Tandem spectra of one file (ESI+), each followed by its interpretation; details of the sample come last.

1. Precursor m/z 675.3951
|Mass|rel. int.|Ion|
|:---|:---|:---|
|70.0655|40|C4H8N+|
|72.0811|23|C4H10N+|
|86.0966|100|C5H12N+|
|102.0552|28|C4H8NO2+|
|120.0810|20|C8H10N+|
|171.0766|51|C7H11N2O3+|
|189.0866|17|C7H13N2O4+|
|300.1189|26|C12H18N3O6+|
|318.1293|21||
|431.2152|16||
Result: Likely formula C30H54N6O11 ([M+H]+, ion C30H55N6O11+). Class: Carboxylic acids and derivatives. A better scan would help confirm this. Retention time: 204 s.

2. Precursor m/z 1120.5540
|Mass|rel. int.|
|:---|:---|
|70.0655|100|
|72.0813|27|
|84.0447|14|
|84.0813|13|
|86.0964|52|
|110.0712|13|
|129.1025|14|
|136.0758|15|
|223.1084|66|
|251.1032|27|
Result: Fragments with one fitting formula: 136.0758 C8H10NO+, 129.1025 C6H13N2O+, 110.0712 C5H8N3+, 86.0964 C5H12N+, 84.0813 C5H10N+, 84.0447 C4H6NO+, 72.0813 C4H10N+, 70.0655 C4H8N+. Retention time: 205 s.

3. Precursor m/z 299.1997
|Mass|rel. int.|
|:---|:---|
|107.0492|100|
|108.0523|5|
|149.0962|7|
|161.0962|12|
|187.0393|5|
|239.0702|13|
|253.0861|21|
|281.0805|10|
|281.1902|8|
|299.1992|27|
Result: Ranked ion formulas (unconfirmed): C20H27O2+ (score 0.61, explains 64%). Under C20H27O2+: fragment formulas: 281.1902 C20H25O+, 161.0962 C11H13O+, 149.0962 C10H13O+, 107.0492 C7H7O+. Retention time: 206 s.

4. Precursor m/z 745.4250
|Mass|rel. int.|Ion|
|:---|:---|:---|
|70.0654|40|C4H8N+|
|86.0966|100|C5H12N+|
|120.0810|22|C8H10N+|
|187.1076|49|C8H15N2O3+|
|230.1279|21|C11H14N6+•|
|231.1137|21|C13H15N2O2+|
|244.1290|23|C10H18N3O4+|
|248.1396|24|C13H18N3O2+|
|276.1335|24||
|389.2197|31||
Result: Tentative composition C36H57N8O9+. Class: Polypeptides. Retention time: 207 s.

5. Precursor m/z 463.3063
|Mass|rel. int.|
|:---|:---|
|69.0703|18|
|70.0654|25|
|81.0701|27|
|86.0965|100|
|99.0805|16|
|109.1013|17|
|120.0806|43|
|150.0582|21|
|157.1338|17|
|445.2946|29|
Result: Fragments with one fitting formula: 157.1338 C8H17N2O+, 120.0806 C8H10N+, 109.1013 C8H13+, 99.0805 C6H11O+, 86.0965 C5H12N+, 81.0701 C6H9+, 70.0654 C4H8N+, 69.0703 C5H9+. Ranked ion formulas (unconfirmed): C28H39N4O2+ (score 0.33, explains 81%). Retention time: 208 s.

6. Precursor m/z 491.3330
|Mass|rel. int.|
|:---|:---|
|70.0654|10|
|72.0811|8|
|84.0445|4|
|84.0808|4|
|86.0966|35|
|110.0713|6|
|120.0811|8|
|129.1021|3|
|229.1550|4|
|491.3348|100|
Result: Fragments with one fitting formula: 129.1021 C6H13N2O+, 120.0811 C8H10N+, 110.0713 C5H8N3+, 86.0966 C5H12N+, 84.0808 C5H10N+, 84.0445 C4H6NO+, 72.0811 C4H10N+, 70.0654 C4H8N+. Retention time: 208 s.

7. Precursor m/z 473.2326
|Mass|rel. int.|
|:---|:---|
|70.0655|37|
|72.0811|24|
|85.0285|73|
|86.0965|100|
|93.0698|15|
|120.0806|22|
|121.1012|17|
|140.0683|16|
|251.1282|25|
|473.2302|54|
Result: Fragments with one fitting formula: 121.1012 C9H13+, 120.0806 C8H10N+, 93.0698 C7H9+, 86.0965 C5H12N+, 85.0285 C4H5O2+, 72.0811 C4H10N+, 70.0655 C4H8N+. Retention time: 208 s.

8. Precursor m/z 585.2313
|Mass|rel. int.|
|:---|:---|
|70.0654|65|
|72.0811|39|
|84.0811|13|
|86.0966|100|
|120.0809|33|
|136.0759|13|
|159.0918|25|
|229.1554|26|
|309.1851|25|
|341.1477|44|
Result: Fragments with one fitting formula: 159.0918 C10H11N2+, 136.0759 C8H10NO+, 120.0809 C8H10N+, 86.0966 C5H12N+, 84.0811 C5H10N+, 72.0811 C4H10N+, 70.0654 C4H8N+. Retention time: 208 s.

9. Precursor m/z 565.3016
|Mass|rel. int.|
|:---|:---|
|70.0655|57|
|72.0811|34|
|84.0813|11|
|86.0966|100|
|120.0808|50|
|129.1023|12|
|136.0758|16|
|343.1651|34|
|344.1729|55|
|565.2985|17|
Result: Fragments with one fitting formula: 136.0758 C8H10NO+, 129.1023 C6H13N2O+, 120.0808 C8H10N+, 86.0966 C5H12N+, 84.0813 C5H10N+, 72.0811 C4H10N+, 70.0655 C4H8N+. Ranked ion formulas (unconfirmed): C31H41N4O6+ (score 0.12, explains 97%). Retention time: 209 s.

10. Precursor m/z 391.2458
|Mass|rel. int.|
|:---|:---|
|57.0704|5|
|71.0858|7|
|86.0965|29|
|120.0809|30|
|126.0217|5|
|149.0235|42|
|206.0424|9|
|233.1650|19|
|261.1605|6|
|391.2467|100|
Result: Fragments with one fitting formula: 120.0809 C8H10N+, 86.0965 C5H12N+, 71.0858 C5H11+, 57.0704 C4H9+. Retention time: 210 s.

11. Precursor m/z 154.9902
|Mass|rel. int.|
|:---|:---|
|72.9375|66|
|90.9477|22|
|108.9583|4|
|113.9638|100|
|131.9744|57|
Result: Reads as inorganic or metal-containing ion. Retention time: 210 s.

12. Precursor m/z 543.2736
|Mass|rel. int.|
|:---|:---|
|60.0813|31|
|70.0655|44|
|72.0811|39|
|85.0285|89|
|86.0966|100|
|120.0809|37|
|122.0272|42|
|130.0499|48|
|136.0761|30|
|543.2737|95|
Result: Ranked ion formulas (unconfirmed): C26H43N2O8S+ (score 0.53, explains 100%). Under C26H43N2O8S+: fragment formulas: 136.0761 C8H10NO+, 130.0499 C5H8NO3+, 122.0272 C3H8NO2S+, 120.0809 C8H10N+, 86.0966 C5H12N+, 85.0285 C4H5O2+, 72.0811 C4H10N+, 70.0655 C4H8N+, 60.0813 C3H10N+. Retention time: 210 s.

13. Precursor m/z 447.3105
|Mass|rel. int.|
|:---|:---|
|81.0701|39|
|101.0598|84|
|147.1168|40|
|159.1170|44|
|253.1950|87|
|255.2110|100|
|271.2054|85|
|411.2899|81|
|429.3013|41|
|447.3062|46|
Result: Precursor loses H2O to 429.3013, 2 H2O to 411.2899. Fragments with one fitting formula: 159.1170 C12H15+, 147.1168 C11H15+, 101.0598 C5H9O2+, 81.0701 C6H9+. Retention time: 211 s.

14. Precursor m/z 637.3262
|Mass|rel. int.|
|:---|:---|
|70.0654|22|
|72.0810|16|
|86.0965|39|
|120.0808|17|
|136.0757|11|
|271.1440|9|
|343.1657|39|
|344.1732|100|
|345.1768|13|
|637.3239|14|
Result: Fragments with one fitting formula: 136.0757 C8H10NO+, 120.0808 C8H10N+, 86.0965 C5H12N+, 72.0810 C4H10N+, 70.0654 C4H8N+. Ranked ion formulas (unconfirmed): C31H49N4O8S+ (score 0.08, explains 100%). Retention time: 212 s.

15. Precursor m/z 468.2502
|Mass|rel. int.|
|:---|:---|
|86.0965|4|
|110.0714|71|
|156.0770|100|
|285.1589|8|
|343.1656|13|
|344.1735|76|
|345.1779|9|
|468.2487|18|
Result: Fragments with one fitting formula: 156.0770 C6H10N3O2+, 110.0714 C5H8N3+. Retention time: 212 s.

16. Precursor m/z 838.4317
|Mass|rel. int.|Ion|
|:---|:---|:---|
|56.0498|11|C3H6N+|
|70.0655|88|C4H8N+|
|72.0810|52|C4H10N+|
|84.0443|14|C4H6NO+|
|84.0809|28|C5H10N+|
|86.0965|100|C5H12N+|
|110.0714|18|C5H8N3+|
|120.0811|37|C8H10N+|
|129.1023|14|C6H13N2O+|
|136.0757|31|C8H10NO+|
Result: Likely formula C40H61N7O11 ([M+Na]+, ion C40H61N7NaO11+). Class: Carboxylic acids and derivatives. Another ion of the same compound would help confirm this. Retention time: 212 s.

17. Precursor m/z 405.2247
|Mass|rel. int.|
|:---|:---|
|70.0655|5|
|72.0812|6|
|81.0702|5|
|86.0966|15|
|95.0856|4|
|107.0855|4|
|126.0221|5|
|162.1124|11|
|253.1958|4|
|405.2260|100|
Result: Fragments with one fitting formula: 162.1124 C7H16NO3+, 107.0855 C8H11+, 95.0856 C7H11+, 86.0966 C5H12N+, 81.0702 C6H9+, 72.0812 C4H10N+, 70.0655 C4H8N+. Retention time: 213 s.

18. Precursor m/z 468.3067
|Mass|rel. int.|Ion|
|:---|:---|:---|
|70.0655|7|C4H8N+|
|72.0811|8|C4H10N+|
|86.0965|7|C5H12N+|
|110.0714|79|C5H8N3+|
|156.0770|100|C6H10N3O2+|
|285.1592|13||
|343.1659|18||
|344.1734|100||
|345.1776|13||
|468.3081|41|precursor|
Result: Likely formula C24H41N3O6 ([M+H]+, ion C24H42N3O6+). Class: Carboxylic acids and derivatives. A better scan would help confirm this. Retention time: 213 s.

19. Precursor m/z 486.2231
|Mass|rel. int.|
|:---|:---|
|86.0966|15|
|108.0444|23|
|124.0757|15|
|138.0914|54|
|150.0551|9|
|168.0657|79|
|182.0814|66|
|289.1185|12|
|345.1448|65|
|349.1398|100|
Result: Fragments with one fitting formula: 168.0657 C8H10NO3+, 138.0914 C8H12NO+, 124.0757 C7H10NO+, 108.0444 C6H6NO+, 86.0966 C5H12N+. Ranked ion formulas (unconfirmed): C25H32N3O7+ (score 0.46, explains 94%). Retention time: 214 s.

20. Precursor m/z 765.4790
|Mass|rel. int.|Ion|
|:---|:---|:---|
|159.1170|7|C12H15+|
|253.1951|36|C19H25+|
|254.2026|36|C19H26+•|
|255.2087|8||
|265.1954|10|C20H25+|
|283.2052|11|C20H27O+|
|311.2001|29|C21H27O2+|
|329.2109|100|C21H29O3+|
|330.2145|13||
|347.2221|36|C21H31O4+|
Result: Tentative composition C42H69O12+. Class: Steroids and steroid derivatives. Retention time: 214 s.
Chance of each structure for C21H34O6 [2M+H]+: CC12CCC(O)CC1CCC1C2C(O)CC2(C)C1CCC2(O)C(O)C(=O)O, p=30%; not listed, p=70%

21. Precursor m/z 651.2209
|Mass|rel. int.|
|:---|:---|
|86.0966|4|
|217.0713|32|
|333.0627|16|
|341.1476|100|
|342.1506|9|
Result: Tentative composition C36H36NaO10+. Another ion of the same compound would help confirm this. Retention time: 215 s.

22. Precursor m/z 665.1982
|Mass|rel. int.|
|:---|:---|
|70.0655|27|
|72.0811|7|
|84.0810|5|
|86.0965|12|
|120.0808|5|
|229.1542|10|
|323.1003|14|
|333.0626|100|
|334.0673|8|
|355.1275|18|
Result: Fragments with one fitting formula: 86.0965 C5H12N+, 84.0810 C5H10N+, 72.0811 C4H10N+, 70.0655 C4H8N+. Ranked ion formulas (unconfirmed): C33H33N2O13+ (score 0.12, explains 89%). Retention time: 215 s.

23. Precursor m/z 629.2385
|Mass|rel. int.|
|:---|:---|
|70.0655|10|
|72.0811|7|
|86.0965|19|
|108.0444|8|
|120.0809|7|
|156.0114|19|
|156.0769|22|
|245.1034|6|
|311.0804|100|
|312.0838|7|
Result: Fragments with one fitting formula: 156.0769 C6H10N3O2+, 120.0809 C8H10N+, 108.0444 C6H6NO+, 86.0965 C5H12N+, 72.0811 C4H10N+, 70.0655 C4H8N+. Retention time: 216 s.

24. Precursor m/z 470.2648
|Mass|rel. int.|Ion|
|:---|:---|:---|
|83.0857|13|C6H11+|
|86.0965|41|C5H12N+|
|110.0714|10|C5H8N3+|
|126.0911|12|C7H12NO+|
|166.0864|24|C9H12NO2+|
|180.1023|13|C10H14NO2+|
|345.1446|14|C18H21N2O5+|
|345.1811|100|C19H25N2O4+|
|346.1839|10||
|470.2652|84|precursor|
Result: Tentative composition C26H36N3O5+. May be an in-source fragment. Retention time: 217 s.

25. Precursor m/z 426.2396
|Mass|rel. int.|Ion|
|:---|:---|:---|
|86.0965|29|C5H12N+|
|120.0808|100|C8H10N+|
|121.0841|4||
|166.0858|4|C9H12NO2+|
|180.1021|4|C10H14NO2+|
|233.1651|23|C14H21N2O+|
|261.1593|5|C15H21N2O2+|
|267.1488|13|C17H19N2O+|
|279.1700|5|C15H23N2O3+|
Result: Tentatively Leu-Phe-Phe, CC(C)CC(N)C(=O)NC(Cc1ccccc1)C(=O)NC(Cc1ccccc1)C(=O)O or a related isomer (C24H31N3O4, [M+H]+). Class: Polypeptides. Retention time: 217 s.
Chance of each structure for C24H31N3O4 [M+H]+: Phe-Leu-Phe, CC(C)CC(NC(=O)C(N)Cc1ccccc1)C(=O)NC(Cc1ccccc1)C(=O)O, p=25%; Leu-Phe-Phe, CC(C)CC(N)C(=O)NC(Cc1ccccc1)C(=O)NC(Cc1ccccc1)C(=O)O, p=14%; Phe-Phe-Leu, CC(C)CC(NC(=O)C(Cc1ccccc1)NC(=O)C(N)Cc1ccccc1)C(=O)O, p=4%; Phe-Ile-Phe, CCC(C)C(NC(=O)C(N)Cc1ccccc1)C(=O)NC(Cc1ccccc1)C(=O)O, p=3%; not listed, p=54%

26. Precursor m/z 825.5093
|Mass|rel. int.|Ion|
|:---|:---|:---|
|70.0655|100|C4H8N+|
|86.0965|99|C5H12N+|
|129.1025|22|C6H13N2O+|
|155.0816|59|C7H11N2O2+|
|199.1808|30|C11H23N2O+|
|227.1760|23|C12H23N2O2+|
|284.1241|63|C12H18N3O5+|
|343.1632|66|C15H19N8O2+|
|397.2085|28||
|486.2575|39||
Result: Tentative composition C39H69N8O11+. A better scan would help confirm this. Retention time: 218 s.

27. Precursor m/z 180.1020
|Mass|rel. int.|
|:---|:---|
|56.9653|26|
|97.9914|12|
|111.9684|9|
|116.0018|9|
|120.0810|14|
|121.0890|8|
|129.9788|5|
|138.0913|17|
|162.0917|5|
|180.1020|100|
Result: Composition C10H14NO2+; not identified further. Retention time: 218 s.

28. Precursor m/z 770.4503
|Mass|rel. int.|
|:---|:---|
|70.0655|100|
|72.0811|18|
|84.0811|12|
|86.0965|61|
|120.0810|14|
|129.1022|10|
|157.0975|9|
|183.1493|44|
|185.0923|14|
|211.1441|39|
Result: Fragments with one fitting formula: 157.0975 C7H13N2O2+, 129.1022 C6H13N2O+, 120.0810 C8H10N+, 86.0965 C5H12N+, 84.0811 C5H10N+, 72.0811 C4H10N+, 70.0655 C4H8N+. Retention time: 219 s.

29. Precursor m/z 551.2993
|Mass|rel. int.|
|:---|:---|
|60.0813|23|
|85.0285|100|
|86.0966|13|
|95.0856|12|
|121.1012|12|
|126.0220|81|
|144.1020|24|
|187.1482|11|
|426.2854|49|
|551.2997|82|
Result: Fragments with one fitting formula: 144.1020 C7H14NO2+, 121.1012 C9H13+, 95.0856 C7H11+, 86.0966 C5H12N+, 85.0285 C4H5O2+, 60.0813 C3H10N+. Ranked ion formulas (unconfirmed): C25H47N2O9S+ (score 0.12, explains 100%). Retention time: 219 s.

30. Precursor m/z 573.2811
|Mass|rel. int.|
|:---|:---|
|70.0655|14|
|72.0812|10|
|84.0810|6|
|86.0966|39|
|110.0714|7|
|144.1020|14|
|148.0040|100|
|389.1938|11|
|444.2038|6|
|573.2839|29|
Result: Fragments with one fitting formula: 144.1020 C7H14NO2+, 110.0714 C5H8N3+, 86.0966 C5H12N+, 84.0810 C5H10N+, 72.0812 C4H10N+, 70.0655 C4H8N+. Retention time: 219 s.
